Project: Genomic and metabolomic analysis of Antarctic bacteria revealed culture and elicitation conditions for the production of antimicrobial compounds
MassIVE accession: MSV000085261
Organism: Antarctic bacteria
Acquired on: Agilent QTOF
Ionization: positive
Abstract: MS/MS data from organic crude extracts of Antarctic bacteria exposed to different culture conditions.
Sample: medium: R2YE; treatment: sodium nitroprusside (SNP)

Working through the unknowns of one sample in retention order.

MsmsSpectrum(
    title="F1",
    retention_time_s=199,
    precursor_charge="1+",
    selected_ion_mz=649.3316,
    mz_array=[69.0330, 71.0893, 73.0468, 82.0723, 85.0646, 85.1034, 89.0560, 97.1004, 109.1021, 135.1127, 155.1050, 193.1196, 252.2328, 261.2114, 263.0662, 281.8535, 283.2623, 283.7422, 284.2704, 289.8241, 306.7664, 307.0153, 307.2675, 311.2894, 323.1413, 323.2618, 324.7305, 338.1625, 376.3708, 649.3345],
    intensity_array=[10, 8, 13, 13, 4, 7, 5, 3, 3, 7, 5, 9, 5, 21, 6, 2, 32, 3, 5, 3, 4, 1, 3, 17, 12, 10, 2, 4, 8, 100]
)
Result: Fragments with one fitting formula: 109.1021 C8H13+, 97.1004 C7H13+.

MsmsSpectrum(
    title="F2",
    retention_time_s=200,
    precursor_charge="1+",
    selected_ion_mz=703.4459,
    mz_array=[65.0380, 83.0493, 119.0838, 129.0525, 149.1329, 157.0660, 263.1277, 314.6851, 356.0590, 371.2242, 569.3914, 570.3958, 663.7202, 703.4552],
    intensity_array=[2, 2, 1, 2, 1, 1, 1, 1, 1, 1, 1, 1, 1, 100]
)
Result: C42H64NaO7+; most likely C42H64O7 as [M+Na]+. No structure assigned. This scan alone may not settle the call. (p = 0.71).
Peak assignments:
- m/z 65.0380 C5H5+
- m/z 83.0493 C5H7O+
- m/z 129.0525 C4H10NaO3+
- m/z 149.1329 C11H17+
- m/z 263.1277 C15H19O4+
- m/z 371.2242 C23H31O4+
- m/z 703.4552 precursor
Candidates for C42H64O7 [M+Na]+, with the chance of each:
- 31% CCCCCCCCCCCCCCCCCC(=O)OCC(O)C1OC(c2ccc(C)c(C)c2)OC2COC(c3ccc(C)c(C)c3)OC21
- 69% not listed

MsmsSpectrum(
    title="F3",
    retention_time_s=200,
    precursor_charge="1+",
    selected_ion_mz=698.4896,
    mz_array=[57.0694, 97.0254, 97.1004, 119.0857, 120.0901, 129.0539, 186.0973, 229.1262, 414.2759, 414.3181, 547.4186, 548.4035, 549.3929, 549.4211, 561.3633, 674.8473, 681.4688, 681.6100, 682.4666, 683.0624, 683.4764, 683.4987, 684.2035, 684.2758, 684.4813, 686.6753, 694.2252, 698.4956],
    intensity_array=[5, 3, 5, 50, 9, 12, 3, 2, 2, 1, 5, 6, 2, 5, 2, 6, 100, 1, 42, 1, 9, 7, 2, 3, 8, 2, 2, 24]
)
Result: Ion formula probably C42H68NO7+. This scan alone may not settle the call. (p = 0.71).
Peak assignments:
- m/z 57.0694 C4H9+
- m/z 97.1004 C7H13+
- m/z 119.0857 C9H11+
- m/z 129.0539 C6H9O3+
- m/z 548.4035 C36H54NO3+
- m/z 681.4688 C42H65O7+ (NH3 lost)
- m/z 682.4666 C41H64NO7+ (CH4 lost)
- m/z 684.4813 C41H66NO7+ (CH2 lost)
- m/z 698.4956 precursor

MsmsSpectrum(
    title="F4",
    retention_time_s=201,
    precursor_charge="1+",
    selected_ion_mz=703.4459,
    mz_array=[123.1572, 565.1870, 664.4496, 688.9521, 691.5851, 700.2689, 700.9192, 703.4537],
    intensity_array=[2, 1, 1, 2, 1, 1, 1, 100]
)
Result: Ion formula probably C42H64NaO7+. This scan alone may not settle the call.

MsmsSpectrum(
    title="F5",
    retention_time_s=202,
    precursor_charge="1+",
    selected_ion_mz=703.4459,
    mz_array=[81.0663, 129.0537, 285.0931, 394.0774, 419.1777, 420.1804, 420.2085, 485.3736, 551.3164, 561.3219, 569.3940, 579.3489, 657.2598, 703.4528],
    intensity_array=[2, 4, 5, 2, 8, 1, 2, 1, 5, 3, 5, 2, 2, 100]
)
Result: Ion formula probably C42H64NaO7+. This scan alone may not settle the call. (p = 0.73).
Peak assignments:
- m/z 129.0537 C6H9O3+
- m/z 419.1777 C24H28NaO5+
- m/z 561.3219 C33H46NaO6+
- m/z 703.4528 precursor
Candidates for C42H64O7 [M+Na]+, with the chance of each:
- 31% CCCCCCCCCCCCCCCCCC(=O)OCC(O)C1OC(c2ccc(C)c(C)c2)OC2COC(c3ccc(C)c(C)c3)OC21
- 69% not listed

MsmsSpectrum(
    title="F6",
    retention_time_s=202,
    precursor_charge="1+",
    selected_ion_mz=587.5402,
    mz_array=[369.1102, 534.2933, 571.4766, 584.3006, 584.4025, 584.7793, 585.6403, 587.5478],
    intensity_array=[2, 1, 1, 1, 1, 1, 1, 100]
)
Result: Ion formula probably C36H72N2NaO2+. This ion alone may not settle the call.

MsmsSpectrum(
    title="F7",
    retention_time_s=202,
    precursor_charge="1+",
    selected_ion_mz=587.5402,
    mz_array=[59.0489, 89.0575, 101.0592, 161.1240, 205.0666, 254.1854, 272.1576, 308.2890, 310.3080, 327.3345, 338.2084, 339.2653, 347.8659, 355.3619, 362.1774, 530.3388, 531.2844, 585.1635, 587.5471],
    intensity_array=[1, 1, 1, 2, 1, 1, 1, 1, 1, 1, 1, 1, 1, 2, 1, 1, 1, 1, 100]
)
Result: Ion formula probably C36H72N2NaO2+. This ion alone may not settle the call.

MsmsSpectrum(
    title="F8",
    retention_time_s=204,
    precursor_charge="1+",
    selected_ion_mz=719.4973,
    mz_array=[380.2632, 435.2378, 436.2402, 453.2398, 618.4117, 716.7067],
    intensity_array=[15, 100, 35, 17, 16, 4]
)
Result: Tentative formulas, best first: C42H72O7P+, score 0.11.

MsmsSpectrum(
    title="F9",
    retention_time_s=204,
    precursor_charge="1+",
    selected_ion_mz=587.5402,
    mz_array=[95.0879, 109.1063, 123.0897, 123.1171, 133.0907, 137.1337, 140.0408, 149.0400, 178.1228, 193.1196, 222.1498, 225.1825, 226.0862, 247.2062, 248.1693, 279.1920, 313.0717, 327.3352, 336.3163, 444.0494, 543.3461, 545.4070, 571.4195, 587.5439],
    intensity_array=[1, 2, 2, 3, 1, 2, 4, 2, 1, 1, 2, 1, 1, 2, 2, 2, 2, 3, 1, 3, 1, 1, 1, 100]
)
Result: Ion formula probably C36H72N2NaO2+. This ion alone may not settle the call.

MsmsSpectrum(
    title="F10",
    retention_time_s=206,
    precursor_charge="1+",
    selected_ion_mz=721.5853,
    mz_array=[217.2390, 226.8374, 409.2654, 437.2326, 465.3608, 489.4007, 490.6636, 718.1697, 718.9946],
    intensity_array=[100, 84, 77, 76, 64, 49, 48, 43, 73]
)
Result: Ion formula probably C51H77O2+. This scan alone may not settle the call.

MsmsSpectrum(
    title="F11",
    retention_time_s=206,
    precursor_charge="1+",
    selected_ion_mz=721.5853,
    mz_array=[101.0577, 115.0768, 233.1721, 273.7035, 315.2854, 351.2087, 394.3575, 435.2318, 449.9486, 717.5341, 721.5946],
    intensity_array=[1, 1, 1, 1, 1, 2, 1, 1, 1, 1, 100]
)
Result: Ion formula probably C51H77O2+. This scan alone may not settle the call.

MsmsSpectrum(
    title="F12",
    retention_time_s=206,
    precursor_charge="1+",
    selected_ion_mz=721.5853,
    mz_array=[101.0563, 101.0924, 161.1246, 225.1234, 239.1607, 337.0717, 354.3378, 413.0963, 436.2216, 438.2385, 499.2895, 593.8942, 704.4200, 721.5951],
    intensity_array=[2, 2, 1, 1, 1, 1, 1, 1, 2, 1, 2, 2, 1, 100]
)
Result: Ion formula probably C51H77O2+. This scan alone may not settle the call.

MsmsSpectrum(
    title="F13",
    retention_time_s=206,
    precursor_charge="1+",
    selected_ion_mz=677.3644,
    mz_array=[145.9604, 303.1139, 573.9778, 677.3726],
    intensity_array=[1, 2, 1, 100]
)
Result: Ion formula probably C41H49N4O5+. This scan alone may not settle the call.

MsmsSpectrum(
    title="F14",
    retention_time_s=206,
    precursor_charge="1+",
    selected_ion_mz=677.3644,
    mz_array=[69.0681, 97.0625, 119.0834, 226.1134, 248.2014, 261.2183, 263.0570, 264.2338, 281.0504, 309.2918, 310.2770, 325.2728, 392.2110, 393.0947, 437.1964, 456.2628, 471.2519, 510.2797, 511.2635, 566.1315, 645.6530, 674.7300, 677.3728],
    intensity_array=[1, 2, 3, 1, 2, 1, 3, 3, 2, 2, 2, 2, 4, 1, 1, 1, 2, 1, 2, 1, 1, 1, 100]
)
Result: Ion formula probably C41H49N4O5+. This scan alone may not settle the call. (p = 0.70).
Peak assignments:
- m/z 69.0681 C5H9+
- m/z 248.2014 C16H26NO+
- m/z 264.2338 C17H30NO+
- m/z 309.2918 C19H37N2O+
- m/z 325.2728 C20H37O3+
- m/z 392.2110 C27H26N3+
- m/z 393.0947 C23H13N4O3+
- m/z 437.1964 C27H25N4O2+
- m/z 510.2797 C37H36NO+
- m/z 677.3728 precursor

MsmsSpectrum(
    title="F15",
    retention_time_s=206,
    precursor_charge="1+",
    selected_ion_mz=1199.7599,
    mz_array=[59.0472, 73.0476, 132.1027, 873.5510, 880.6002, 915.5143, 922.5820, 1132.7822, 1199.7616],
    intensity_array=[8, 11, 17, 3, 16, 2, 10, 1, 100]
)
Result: The ion is C73H108NaO12+. This scan alone may not settle the call.

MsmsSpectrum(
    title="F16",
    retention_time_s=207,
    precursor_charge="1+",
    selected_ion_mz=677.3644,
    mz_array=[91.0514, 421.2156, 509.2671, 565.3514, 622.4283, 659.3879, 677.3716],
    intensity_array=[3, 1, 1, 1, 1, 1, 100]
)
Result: Ion formula probably C41H49N4O5+. This scan alone may not settle the call. (p = 0.68).
Peak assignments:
- m/z 91.0514 C2H7N2O2+
- m/z 421.2156 C30H29O2+
- m/z 509.2671 C34H37O4+
- m/z 565.3514 C36H45N4O2+
- m/z 677.3716 precursor
